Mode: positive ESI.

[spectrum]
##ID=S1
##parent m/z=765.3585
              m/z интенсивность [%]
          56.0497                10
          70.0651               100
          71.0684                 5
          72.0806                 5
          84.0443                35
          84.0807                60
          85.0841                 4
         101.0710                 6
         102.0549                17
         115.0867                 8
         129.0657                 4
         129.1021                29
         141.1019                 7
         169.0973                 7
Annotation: Tentative composition C42H49N6O8+. Confidence 0.52. Elutes at 227 s.
Peaks:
56.0497 C3H6N+
70.0651 C4H8N+
72.0806 C4H10N+
84.0443 C4H6NO+
84.0807 C5H10N+
101.0710 C4H9N2O+
102.0549 C4H8NO2+
115.0867 C5H11N2O+
129.0657 C5H9N2O2+
129.1021 C6H13N2O+
141.1019 C7H13N2O+
169.0973 C8H13N2O2+

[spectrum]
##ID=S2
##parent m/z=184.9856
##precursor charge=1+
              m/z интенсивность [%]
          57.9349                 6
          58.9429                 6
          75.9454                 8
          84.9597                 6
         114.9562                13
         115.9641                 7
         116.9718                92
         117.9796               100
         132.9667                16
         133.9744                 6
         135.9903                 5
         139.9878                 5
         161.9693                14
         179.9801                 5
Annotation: Reads as inorganic or metal-containing ion. Confidence 0.80. Elutes at 230 s.

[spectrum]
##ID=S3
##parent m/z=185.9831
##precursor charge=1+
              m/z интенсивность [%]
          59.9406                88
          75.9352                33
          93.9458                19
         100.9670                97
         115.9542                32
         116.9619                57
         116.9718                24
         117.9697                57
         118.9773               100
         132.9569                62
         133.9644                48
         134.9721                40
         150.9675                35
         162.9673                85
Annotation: Reads as inorganic or metal-containing ion. Confidence 0.80. Elutes at 226 s.

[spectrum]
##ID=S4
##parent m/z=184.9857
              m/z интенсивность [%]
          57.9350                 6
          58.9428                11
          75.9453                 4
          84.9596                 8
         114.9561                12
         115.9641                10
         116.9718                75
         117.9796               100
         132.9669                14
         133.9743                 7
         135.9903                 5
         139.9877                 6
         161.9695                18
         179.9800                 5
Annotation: Reads as inorganic or metal-containing ion. Confidence 0.80. Elutes at 220 s.

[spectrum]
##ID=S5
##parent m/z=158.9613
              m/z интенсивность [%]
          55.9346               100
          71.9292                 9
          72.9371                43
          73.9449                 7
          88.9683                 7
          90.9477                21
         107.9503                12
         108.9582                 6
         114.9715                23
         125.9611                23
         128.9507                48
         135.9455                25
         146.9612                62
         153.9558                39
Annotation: Reads as inorganic or metal-containing ion. Confidence 0.80. Elutes at 226 s.

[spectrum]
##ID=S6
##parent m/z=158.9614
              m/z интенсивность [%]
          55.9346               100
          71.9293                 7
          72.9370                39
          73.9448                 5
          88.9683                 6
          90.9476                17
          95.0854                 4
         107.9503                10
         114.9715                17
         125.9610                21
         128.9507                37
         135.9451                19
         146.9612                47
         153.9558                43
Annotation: Reads as inorganic or metal-containing ion. Confidence 0.80. Elutes at 222 s.

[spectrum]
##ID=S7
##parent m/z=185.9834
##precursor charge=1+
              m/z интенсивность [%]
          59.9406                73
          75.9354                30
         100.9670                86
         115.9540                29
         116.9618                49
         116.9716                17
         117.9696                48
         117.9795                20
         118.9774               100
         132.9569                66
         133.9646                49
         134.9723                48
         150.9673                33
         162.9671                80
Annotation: Reads as inorganic or metal-containing ion. Confidence 0.80. Elutes at 220 s.

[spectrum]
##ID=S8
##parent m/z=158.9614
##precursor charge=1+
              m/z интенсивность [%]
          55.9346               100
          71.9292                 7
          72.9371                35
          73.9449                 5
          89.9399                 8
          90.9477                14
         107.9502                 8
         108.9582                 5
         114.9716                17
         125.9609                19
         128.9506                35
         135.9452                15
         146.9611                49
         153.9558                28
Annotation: Reads as inorganic or metal-containing ion. Confidence 0.80. Elutes at 229 s.

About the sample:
Species: Mus musculus
MS platform: Q Exactive
Genotype: Baat knockout
Extract: 70% methanol
Material: feces
Data set: BAAT knockout mouse metabolome
